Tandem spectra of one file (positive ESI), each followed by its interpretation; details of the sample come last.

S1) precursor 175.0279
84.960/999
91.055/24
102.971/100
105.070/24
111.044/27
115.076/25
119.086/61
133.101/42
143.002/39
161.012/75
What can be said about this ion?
Reads as inorganic or metal-containing ion. (p = 0.80). It comes off at 446 s. CE 40.

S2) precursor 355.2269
73.047/234
91.058/173
105.070/117 [C8H9+]
131.086/183 [C10H11+]
133.101/129 [C10H13+]
147.117/147 [C11H15+]
173.133/146 [C13H17+]
285.010/138
337.174/203
355.227/999 [C23H31O3+ (precursor)]
What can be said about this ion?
Composition C23H31O3+; not identified further. (p = 1.00) The spectrum may be mixed. It comes off at 448 s. CE 40.
Ranked candidates for C23H34O5 [M+H-2H2O]+: Gitoxigenin, CC12CCC(O)CC1CCC1C2CCC2(C)C(C3=CC(=O)OC3)C(O)CC12O, p=17%; etiocholanolone hemisuccinate, CC12CCC3C(CCC4CC(OC(=O)CCC(=O)O)CCC43C)C1CCC2=O, p=6%; none of these, p=77%

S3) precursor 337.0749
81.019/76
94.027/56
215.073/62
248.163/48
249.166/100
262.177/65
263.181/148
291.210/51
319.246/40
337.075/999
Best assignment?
No formula scored well. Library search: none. The spectrum may be mixed. It comes off at 451 s. CE 40.

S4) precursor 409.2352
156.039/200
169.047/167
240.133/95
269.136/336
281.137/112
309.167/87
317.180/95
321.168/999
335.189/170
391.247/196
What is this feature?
Best ion formula, uncertain: C24H34NaO4+. Another ion of the same compound would help confirm this. The spectrum may be mixed. It comes off at 451 s. CE 40.

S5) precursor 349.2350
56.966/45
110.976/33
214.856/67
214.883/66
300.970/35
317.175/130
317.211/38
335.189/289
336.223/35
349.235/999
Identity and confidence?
Mass differences fit CH4O to 317.211. No formula scored well. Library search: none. It comes off at 452 s. CE 40.

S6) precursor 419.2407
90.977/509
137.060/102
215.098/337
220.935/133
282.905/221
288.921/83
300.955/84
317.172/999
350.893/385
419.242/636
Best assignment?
Best ion formula, uncertain: C24H35O6+. Another ion of the same compound would help confirm this. It comes off at 454 s. CE 40.

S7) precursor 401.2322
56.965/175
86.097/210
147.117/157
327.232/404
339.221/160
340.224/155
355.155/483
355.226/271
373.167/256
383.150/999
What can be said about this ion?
Mass differences fit C2H2O3 to 327.232. Low-mass fragments fit 147.117 C11H15+, 86.097 C5H12N+. Often a marker: 86.097 (leucine or isoleucine immonium); isomers are possible. No formula scored well. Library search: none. The spectrum may be mixed. It comes off at 454 s. CE 40.

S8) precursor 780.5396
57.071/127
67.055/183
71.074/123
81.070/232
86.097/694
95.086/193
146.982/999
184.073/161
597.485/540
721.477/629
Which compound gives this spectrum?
Low-mass fragments fit 95.086 C7H11+, 86.097 C5H12N+, 81.070 C6H9+, 67.055 C5H7+, 57.071 C4H9+. No formula scored well. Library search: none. It comes off at 456 s. CE 40.

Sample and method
Sample origin: Triticum aestivum
MS platform: Thermo Q Exactive HF-X Orbitrap
Method: positive polarity, C18
Material: grain
Extract: 80% methanol
Strain: Zhoumai 22
Run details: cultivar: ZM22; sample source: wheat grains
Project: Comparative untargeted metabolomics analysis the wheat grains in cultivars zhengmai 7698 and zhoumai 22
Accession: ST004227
